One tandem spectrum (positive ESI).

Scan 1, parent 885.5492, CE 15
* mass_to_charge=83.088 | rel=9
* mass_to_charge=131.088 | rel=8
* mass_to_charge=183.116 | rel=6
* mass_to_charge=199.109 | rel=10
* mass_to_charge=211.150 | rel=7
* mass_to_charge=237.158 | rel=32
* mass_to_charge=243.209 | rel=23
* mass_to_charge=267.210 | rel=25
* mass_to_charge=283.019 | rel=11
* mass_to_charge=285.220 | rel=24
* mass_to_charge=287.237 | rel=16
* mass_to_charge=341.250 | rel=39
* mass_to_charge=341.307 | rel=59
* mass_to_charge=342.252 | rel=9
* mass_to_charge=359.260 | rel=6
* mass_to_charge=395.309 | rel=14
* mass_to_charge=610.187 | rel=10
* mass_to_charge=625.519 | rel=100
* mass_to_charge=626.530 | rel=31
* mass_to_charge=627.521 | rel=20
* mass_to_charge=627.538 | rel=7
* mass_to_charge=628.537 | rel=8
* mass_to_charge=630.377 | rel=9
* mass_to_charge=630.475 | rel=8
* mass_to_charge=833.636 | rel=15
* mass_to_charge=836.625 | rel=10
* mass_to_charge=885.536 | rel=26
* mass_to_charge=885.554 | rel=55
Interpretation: Likely formula C47H81O13P ([M+H]+, ion C47H82O13P+). Likely class: Glycerophospholipids. Retention 814 s.
Peaks: 211.150 C16H19+ | 237.158 C11H26O3P+ | 243.209 C18H27+ | 283.019 C8H12O9P+ | 285.220 C20H29O+ | 287.237 C20H31O+ | 341.250 C23H33O2+ | 341.307 C21H41O3+ | 359.260 C23H35O3+ | 885.536 precursor | 885.554 precursor

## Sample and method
MS platform: Waters SYNAPT G2-S
